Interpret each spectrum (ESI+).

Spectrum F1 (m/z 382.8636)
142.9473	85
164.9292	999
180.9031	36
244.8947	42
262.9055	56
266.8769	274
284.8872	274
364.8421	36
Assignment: Likely inorganic or metal-containing ion. Retention 0.7 min.

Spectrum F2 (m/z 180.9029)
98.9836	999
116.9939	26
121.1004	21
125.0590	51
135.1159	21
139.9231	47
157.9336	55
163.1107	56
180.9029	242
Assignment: Formula: undetermined. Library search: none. Retention 0.7 min.

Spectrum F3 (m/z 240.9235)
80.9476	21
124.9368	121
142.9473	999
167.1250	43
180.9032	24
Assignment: Likely inorganic or metal-containing ion. Retention 0.7 min.

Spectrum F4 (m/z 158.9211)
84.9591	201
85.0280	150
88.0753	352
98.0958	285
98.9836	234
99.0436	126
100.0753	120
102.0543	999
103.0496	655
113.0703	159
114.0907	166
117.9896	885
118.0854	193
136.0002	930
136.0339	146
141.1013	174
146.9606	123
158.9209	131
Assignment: Formula: undetermined. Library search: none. Retention 0.7 min.

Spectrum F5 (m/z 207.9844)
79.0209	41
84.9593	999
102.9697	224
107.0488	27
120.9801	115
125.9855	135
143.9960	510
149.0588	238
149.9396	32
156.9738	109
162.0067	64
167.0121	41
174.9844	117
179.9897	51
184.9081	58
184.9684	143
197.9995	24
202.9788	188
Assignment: Likely inorganic or metal-containing ion. Retention 0.8 min.

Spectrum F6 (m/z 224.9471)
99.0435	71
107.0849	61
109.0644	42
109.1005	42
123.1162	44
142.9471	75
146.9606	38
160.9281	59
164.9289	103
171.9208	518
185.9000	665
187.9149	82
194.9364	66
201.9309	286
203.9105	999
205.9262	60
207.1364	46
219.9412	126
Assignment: Likely inorganic or metal-containing ion. Retention 0.8 min.

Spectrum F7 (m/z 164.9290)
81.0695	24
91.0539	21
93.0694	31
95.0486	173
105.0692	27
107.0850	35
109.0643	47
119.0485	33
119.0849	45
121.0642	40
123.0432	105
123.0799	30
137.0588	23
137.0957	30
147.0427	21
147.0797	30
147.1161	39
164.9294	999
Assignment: Formula: undetermined. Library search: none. Retention 0.8 min.

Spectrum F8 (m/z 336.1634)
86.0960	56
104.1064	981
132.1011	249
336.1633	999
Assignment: Fragments with one fitting formula: 132.1011 C6H14NO2+, 104.1064 C5H14NO+, 86.0960 C5H12N+. Tentative formulas, best first: C14H26NO8+ 0.90. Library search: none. Retention 0.9 min.

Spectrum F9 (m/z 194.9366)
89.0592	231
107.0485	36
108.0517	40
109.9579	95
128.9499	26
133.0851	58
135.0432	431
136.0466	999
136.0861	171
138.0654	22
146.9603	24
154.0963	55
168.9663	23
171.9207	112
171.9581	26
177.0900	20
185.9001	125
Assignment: Formula: undetermined. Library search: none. Retention 0.9 min.

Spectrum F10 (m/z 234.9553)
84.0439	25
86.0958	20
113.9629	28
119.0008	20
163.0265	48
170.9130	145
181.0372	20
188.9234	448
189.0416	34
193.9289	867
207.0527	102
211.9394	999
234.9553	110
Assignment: Likely inorganic or metal-containing ion. Retention 1.0 min.

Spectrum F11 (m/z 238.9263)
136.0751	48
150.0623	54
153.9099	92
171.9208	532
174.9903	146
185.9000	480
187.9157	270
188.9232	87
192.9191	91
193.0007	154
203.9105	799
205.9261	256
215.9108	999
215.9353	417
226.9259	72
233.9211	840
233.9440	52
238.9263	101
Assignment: Likely inorganic or metal-containing ion. Retention 1.0 min.

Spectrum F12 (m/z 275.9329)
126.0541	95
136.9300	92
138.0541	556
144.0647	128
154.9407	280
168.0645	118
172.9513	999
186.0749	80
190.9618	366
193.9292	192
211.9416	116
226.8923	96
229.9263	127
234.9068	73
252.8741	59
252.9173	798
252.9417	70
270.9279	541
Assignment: Likely inorganic or metal-containing ion. Retention 1.2 min.

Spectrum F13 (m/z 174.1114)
84.0440	44 = C4H6NO+ (loss of C4H10O2)
85.0280	207 = C4H5O2+ (loss of C4H11NO)
87.0436	49 = C4H7O2+ (loss of C4H9NO)
89.0229	97 = C3H5O3+ (loss of C5H11N)
99.0434	81 = C5H7O2+ (loss of C3H9NO)
100.0224	44
114.0542	58 = C5H8NO2+ (loss of C3H8O)
114.0907	171 = C6H12NO+ (loss of C2H4O2)
117.0539	965 = C5H9O3+ (loss of C3H7N)
130.9656	70
132.0647	999 = C5H10NO3+ (loss of C3H6)
139.0381	66
148.9763	213
150.0133	51
150.9722	55
151.0163	82
156.1375	64
174.1115	883 = C8H16NO3+ precursor
Assignment: C8H16NO3+; most likely C8H15NO3 as [M+H]+. No structure assigned. Retention 1.2 min.

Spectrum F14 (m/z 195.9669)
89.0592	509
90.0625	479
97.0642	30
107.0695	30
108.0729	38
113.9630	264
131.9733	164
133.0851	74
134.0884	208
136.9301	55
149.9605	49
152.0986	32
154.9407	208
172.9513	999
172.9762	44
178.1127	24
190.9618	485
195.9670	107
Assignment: Likely inorganic or metal-containing ion. Retention 1.5 min.

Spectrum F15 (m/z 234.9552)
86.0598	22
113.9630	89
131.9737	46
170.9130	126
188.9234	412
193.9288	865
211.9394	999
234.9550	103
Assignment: Likely inorganic or metal-containing ion. Retention 1.6 min.

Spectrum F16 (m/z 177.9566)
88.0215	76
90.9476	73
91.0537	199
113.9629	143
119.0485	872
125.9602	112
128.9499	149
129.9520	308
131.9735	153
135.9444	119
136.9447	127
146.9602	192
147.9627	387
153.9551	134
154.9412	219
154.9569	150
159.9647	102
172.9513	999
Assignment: Likely inorganic or metal-containing ion. Retention 1.8 min.

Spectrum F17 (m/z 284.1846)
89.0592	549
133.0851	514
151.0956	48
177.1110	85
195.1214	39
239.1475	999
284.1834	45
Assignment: Fragments with one fitting formula: 133.0851 C6H13O3+, 89.0592 C4H9O2+. Formula: undetermined. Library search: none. Retention 2.2 min.

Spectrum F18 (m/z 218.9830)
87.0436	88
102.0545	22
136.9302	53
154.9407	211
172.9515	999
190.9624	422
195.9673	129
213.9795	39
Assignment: Likely inorganic or metal-containing ion. Retention 2.3 min.

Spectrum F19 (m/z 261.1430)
84.0440	357 = C4H6NO+
84.9591	38
86.0960	999 = C5H12N+
130.0493	137 = C5H8NO3+
132.1011	723 = C6H14NO2+
142.0486	47 = C6H8NO3+
166.9445	66
172.9520	72
184.9552	123
186.9339	43
194.9395	385
198.1116	186 = C10H16NO3+ (loss of CH5NO2)
212.9499	256
217.9554	157
222.9705	47
237.9069	271
244.1164	160 = C11H18NO5+ (loss of NH3)
255.9172	42
Assignment: [M+H]+ of C11H20N2O5; a weak lead is gamma-Glutamylleucine, CC(C)CC(NC(=O)CCC(N)C(=O)O)C(=O)O or something close to it. Likely class: Carboxylic acids and derivatives. Retention 2.4 min.
Candidates for C11H20N2O5 [M+H]+, with the chance of each: gamma-Glutamylleucine, CC(C)CC(NC(=O)CCC(N)C(=O)O)C(=O)O 53% | gamma-Glu-Ile, CCC(C)C(NC(=O)CCC(N)C(=O)O)C(=O)O 15% | 2-[[(4S)-4-amino-4-carboxybutanoyl]amino]hexanoic acid, CCCCC(NC(=O)CCC(N)C(=O)O)C(=O)O 8% | other 24%

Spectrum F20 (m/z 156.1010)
97.0642	999 = C6H9O+ (loss of C2H5NO)
110.0958	135 = C7H12N+ (loss of CH2O2)
111.0797	33
128.1062	126 = C7H14NO+ (loss of CO)
138.0905	287 = C8H12NO+ (loss of H2O)
139.0745	108 = C8H11O2+ (loss of NH3)
156.1010	422 = C8H14NO2+ precursor
Assignment: [M+H]+ of C8H13NO2; best candidate, uncertain: Bemegride, CCC1(C)CC(=O)NC(=O)C1. Retention 2.6 min.
Candidates for C8H13NO2 [M+H]+, with the chance of each: Bemegride, CCC1(C)CC(=O)NC(=O)C1 61% | 4-propan-2-ylpiperidine-2,6-dione, CC(C)C1CC(=O)NC(=O)C1 7% | 3-ethyl-4-methylpiperidine-2,6-dione, CCC1C(=O)NC(=O)CC1C 4% | 4,4-dimethylazepane-2,7-dione, CC1(C)CCC(=O)NC(=O)C1 3% | other 25%

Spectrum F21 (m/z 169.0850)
79.0539	56 = C6H7+ (loss of C3H6O3)
81.0695	224 = C6H9+ (loss of C3H4O3)
83.0488	98 = C5H7O+ (loss of C4H6O2)
85.0643	98 = C5H9O+ (loss of C4H4O2)
95.0485	51 = C6H7O+ (loss of C3H6O2)
95.0849	195 = C7H11+ (loss of C2H2O3)
99.0434	132 = C5H7O2+ (loss of C4H6O)
105.0692	55 = C8H9+ (loss of CH2O2 + H2O)
109.0641	409 = C7H9O+ (loss of C2H4O2)
109.1004	34
111.0433	98 = C6H7O2+ (loss of C3H6O)
123.0796	417 = C8H11O+ (loss of CH2O2)
123.1159	65
127.0745	999 = C7H11O2+ (loss of C2H2O)
133.0639	45 = C9H9O+ (loss of 2 H2O)
141.0901	321 = C8H13O2+ (loss of CO)
151.0744	426 = C9H11O2+ (loss of H2O)
169.0849	658 = C9H13O3+ precursor
Assignment: Ion formula probably C9H13O3+. This spectrum alone may not be enough to confirm it. Retention 3.0 min.

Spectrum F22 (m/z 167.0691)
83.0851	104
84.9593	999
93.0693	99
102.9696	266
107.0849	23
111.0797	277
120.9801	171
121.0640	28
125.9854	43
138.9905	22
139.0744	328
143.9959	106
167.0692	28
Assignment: Composition C9H11O3+; not identified further. Some main peaks are unassigned, so the spectrum may be mixed. Retention 3.1 min.

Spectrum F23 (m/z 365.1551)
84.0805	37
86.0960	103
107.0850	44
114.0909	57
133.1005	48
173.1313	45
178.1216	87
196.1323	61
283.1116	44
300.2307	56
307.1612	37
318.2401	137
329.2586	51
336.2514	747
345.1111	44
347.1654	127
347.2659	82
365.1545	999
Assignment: Fragments with one fitting formula: 173.1313 C13H17+, 133.1005 C10H13+, 114.0909 C6H12NO+, 107.0850 C8H11+, 86.0960 C5H12N+, 84.0805 C5H10N+. Formula: undetermined. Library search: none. Retention 3.2 min.

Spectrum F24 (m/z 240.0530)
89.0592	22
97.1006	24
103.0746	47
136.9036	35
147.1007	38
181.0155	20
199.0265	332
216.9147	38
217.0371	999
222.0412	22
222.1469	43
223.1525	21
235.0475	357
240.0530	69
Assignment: Likely metal adduct ion. Retention 3.2 min.

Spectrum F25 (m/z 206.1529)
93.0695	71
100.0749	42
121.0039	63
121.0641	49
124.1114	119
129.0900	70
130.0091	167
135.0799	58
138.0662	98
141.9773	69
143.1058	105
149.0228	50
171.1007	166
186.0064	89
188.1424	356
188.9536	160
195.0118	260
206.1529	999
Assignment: C13H20NO+; most likely C13H19NO as [M+H]+. No structure assigned. Retention 3.4 min.

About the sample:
Source given for the study: environmental samples
Mass spectrometer: Q Exactive
Bloom: 3
Setting: BEAST 2018 mesocosm experiment
Material: sea spray aerosol
Project: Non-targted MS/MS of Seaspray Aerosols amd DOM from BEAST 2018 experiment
